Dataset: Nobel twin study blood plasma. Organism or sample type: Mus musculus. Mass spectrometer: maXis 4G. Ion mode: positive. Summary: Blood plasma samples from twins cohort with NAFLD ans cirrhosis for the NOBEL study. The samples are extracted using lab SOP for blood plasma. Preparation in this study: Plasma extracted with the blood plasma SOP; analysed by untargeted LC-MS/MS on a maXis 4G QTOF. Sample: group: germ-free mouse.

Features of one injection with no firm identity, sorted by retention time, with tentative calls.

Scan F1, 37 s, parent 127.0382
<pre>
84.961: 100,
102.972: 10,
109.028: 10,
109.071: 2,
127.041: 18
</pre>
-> Likely inorganic or metal-containing ion.

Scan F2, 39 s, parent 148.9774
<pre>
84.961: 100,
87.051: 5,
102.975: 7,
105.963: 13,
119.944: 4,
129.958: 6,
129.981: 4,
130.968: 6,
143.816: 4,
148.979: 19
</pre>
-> Reads as iron adduct ion (FeC2H7NO3+).

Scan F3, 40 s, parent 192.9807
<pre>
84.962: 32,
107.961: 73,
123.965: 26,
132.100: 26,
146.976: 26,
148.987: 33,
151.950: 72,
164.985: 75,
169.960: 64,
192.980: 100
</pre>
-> Likely inorganic or metal-containing ion.

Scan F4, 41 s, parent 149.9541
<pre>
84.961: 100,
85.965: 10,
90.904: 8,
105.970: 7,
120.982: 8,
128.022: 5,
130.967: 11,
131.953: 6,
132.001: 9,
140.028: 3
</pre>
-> Likely inorganic or metal-containing ion.

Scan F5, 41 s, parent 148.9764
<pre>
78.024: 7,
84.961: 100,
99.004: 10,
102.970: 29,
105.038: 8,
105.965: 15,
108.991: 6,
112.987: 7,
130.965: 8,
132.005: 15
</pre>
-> Reads as iron adduct ion (FeC2H7NO3+). A better scan would help confirm this.

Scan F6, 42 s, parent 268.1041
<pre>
131.005: 18,
136.062: 44 C5H6N5+,
137.046: 100 C5H5N4O+,
177.005: 18,
190.954: 8,
195.014: 13,
196.950: 9,
221.017: 10,
248.897: 9,
268.101: 9 C10H14N5O4+ (precursor)
</pre>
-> Tentative composition C10H14N5O4+.

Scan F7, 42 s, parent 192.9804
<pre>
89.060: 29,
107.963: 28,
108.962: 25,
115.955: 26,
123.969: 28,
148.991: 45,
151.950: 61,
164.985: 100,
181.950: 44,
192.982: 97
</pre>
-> Likely inorganic or metal-containing ion.

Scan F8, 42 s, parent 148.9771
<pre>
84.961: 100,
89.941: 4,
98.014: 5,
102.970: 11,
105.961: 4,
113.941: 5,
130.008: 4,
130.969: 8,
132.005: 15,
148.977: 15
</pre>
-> Reads as iron adduct ion (FeC2H7NO3+).

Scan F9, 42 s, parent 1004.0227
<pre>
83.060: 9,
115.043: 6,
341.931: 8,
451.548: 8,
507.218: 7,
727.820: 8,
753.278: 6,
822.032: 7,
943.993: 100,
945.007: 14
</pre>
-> No confident match or formula.

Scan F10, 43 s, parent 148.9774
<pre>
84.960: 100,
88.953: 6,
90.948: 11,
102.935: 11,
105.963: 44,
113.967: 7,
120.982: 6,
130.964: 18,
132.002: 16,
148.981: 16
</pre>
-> Likely inorganic or metal-containing ion.

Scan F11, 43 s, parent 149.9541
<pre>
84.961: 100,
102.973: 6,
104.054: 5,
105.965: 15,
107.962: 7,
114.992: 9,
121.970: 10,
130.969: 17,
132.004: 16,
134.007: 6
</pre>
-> Likely inorganic or metal-containing ion.

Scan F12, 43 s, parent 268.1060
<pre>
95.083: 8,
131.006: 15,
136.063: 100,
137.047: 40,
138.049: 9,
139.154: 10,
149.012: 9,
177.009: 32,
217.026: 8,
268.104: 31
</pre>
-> Neutral losses: C5H8O4 to 136.063.

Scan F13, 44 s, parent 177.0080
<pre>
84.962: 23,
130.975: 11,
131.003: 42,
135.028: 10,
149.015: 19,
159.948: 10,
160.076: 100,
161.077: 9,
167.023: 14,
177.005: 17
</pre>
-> Reads as iron adduct ion (FeC5H10N2Na+). A better scan would help confirm this.

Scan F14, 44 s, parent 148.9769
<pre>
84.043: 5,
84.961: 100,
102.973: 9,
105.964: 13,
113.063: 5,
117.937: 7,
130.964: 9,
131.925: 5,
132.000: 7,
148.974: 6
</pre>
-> Reads as iron adduct ion (FeC2H7NO3+).

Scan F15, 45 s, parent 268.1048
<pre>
123.080: 9,
131.002: 28,
136.062: 42 C5H6N5+,
137.047: 100 C7H7NO2+•,
149.013: 24,
177.012: 14,
191.105: 9,
200.119: 9,
221.086: 7,
268.101: 26 C10H14N5O4+ (precursor)
</pre>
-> C10H14N5O4+; most likely C10H13N5O4 as [M+H]+. No structure assigned. A better scan would help confirm this.
Possible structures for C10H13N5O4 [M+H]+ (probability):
  Adenosine, Nc1ncnc2c1ncn2C1OC(CO)C(O)C1O: 0.32
  2-(hydroxymethyl)-5-(2-imino-1H-purin-9-yl)oxolane-3,4-diol, N=c1nc2c(c[nH]1)ncn2C1OC(CO)C(O)C1O: 0.03
  not listed: 0.65
